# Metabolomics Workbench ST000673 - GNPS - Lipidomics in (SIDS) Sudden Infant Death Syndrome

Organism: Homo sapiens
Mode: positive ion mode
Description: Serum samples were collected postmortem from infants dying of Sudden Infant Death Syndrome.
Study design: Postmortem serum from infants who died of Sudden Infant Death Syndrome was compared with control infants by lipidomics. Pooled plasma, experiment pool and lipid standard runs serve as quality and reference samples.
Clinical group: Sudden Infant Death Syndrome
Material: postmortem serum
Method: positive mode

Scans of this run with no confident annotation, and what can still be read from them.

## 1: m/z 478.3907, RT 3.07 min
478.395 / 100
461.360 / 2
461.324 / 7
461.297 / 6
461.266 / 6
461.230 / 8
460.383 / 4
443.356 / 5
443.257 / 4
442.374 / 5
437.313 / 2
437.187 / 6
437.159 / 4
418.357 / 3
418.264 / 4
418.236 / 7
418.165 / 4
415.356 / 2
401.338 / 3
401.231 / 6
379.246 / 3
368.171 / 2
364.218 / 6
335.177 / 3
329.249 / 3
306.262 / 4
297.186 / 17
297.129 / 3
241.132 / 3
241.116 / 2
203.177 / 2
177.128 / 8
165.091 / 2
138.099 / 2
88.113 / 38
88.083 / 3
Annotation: Formula candidates: C29H52NO4+ (score 0.13, explains 21%). Losses from the precursor: H2O + NH3 to 443.356. Low-mass fragments fit 88.113 C5H14N+.

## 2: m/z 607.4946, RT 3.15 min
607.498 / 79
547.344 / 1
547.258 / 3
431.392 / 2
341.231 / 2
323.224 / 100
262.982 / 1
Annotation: Formula candidates: C37H67O6+ (score 0.24, explains 76%).

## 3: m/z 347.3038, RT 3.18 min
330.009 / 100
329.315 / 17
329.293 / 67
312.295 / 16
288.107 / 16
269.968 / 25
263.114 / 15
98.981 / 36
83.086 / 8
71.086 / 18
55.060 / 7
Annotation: Losses from the precursor: H2O to 329.293. Low-mass fragments fit 83.086 C6H11+, 71.086 C5H11+.

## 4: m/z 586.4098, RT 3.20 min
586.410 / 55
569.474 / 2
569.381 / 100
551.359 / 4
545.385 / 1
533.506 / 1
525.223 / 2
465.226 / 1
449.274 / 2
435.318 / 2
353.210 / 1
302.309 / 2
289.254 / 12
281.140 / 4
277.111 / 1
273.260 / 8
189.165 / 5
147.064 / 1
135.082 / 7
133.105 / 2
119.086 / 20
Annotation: Low-mass fragments fit 135.082 C9H11O+, 119.086 C9H11+.

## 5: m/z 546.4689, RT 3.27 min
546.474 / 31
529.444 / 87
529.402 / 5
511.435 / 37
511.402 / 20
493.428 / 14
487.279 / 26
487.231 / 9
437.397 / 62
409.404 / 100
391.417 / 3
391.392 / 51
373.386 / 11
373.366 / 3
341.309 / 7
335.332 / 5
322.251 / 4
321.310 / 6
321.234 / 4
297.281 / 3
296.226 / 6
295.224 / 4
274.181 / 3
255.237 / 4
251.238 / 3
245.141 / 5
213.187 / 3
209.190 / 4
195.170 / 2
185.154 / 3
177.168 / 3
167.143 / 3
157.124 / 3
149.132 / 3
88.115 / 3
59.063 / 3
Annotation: Formula candidates: C31H64NO6+ (score 0.52, explains 50%). The first would be C31H60O6 as [M+NH4]+. Assuming C31H64NO6+: assigned ions: 529.444 C31H61O6+, 511.435 C31H59O5+, 493.428 C31H57O4+, 437.397 C28H53O3+, 409.404 C27H53O2+, 209.190 C14H25O+. Losses from the precursor: NH3 to 529.444, H2O + NH3 to 511.435.

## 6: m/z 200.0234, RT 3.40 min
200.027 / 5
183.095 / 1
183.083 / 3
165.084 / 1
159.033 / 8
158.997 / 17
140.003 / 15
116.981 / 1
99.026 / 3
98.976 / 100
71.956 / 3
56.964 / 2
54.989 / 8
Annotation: Probably not a sample metabolite as such: calcium adduct ion, CaC6H10NO4+. Confidence 0.80.

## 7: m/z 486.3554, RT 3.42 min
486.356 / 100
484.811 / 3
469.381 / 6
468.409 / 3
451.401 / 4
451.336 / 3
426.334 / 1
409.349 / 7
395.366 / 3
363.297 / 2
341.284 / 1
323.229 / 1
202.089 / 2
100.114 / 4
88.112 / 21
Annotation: Formula candidates: C30H48NO4+ (score 0.22, explains 43%). Low-mass fragments fit 88.112 C5H14N+.

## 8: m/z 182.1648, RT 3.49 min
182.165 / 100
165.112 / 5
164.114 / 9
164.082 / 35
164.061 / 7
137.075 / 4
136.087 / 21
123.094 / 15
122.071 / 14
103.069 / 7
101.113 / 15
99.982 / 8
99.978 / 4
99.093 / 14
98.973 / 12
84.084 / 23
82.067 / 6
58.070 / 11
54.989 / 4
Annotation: Ion formula probably C10H20N3+. This spectrum alone may not be enough to confirm it.

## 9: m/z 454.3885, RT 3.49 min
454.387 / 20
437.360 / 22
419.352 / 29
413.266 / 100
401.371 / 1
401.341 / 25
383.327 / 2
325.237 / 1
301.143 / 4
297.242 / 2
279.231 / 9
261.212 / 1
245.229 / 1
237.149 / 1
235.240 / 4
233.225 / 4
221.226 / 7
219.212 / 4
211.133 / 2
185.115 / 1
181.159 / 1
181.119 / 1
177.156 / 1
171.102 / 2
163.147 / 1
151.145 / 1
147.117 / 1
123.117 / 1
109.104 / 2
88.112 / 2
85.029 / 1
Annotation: Ion formula probably C27H52NO4+. Some main peaks are unassigned, so the spectrum may be mixed.

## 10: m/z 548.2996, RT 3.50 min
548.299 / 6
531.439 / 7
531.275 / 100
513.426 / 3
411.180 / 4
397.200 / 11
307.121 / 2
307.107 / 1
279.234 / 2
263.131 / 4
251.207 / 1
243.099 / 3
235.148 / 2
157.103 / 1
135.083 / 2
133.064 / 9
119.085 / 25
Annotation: Ion C33H42NO6+, likely [M+NH4]+ of C33H38O6; structure open. Confidence 0.90.
Assigned peaks: m/z 119.085 C9H11+; m/z 133.064 C9H9O+; m/z 397.200 C24H29O5+; m/z 411.180 C24H27O6+; m/z 531.275 C33H39O6+ (loss of NH3); m/z 548.299 precursor

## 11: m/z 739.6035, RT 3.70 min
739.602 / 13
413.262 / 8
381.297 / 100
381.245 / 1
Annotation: Ion formula probably C42H84NaO8+. This scan alone may not settle the call. Confidence 0.79.
Assigned peaks: m/z 381.297 C21H42NaO4+; m/z 739.602 precursor

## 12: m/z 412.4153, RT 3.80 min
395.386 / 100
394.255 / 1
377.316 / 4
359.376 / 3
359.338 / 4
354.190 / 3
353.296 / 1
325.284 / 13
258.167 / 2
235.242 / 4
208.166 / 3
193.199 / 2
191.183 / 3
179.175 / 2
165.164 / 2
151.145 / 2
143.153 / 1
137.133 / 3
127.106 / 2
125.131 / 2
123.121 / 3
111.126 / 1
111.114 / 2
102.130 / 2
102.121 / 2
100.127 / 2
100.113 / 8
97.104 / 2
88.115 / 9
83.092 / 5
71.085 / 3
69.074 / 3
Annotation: Ion formula probably C26H54NO2+. This scan alone may not settle the call. Confidence 0.76.
Assigned peaks: m/z 395.386 C26H51O2+ (loss of NH3)

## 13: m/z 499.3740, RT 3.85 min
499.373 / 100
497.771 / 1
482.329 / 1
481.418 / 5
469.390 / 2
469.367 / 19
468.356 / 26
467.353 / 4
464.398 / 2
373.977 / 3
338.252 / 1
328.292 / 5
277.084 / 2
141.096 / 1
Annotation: Ion formula probably C30H52NaO4+. Confidence 0.73.
Assigned peaks: m/z 467.353 C29H48NaO3+ (loss of CH4O); m/z 468.356 C29H49NaO3+•; m/z 469.367 C29H50NaO3+ (loss of CH2O); m/z 499.373 precursor

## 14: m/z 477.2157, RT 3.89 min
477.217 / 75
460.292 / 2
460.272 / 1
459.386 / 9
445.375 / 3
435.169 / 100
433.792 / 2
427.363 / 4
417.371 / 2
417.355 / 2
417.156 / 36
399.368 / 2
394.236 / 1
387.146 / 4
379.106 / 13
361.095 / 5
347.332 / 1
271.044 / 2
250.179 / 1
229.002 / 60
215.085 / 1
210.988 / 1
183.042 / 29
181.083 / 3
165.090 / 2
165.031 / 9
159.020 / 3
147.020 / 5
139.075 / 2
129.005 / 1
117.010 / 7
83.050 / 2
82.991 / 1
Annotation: Ion formula probably C22H39O7P2+. Confidence 0.74.
Assigned peaks: m/z 147.020 C5H8O3P+; m/z 165.031 C5H10O4P+; m/z 229.002 C5H11O6P2+; m/z 361.095 C15H23O6P2+; m/z 379.106 C15H25O7P2+ (loss of C7H14); m/z 435.169 C19H33O7P2+ (loss of C3H6); m/z 477.217 precursor

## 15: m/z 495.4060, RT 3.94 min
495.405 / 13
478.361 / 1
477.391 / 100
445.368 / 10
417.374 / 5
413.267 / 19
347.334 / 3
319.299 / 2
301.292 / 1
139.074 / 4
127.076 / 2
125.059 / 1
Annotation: Formula candidates: C30H55O5+ (score 0.33, explains 68%).
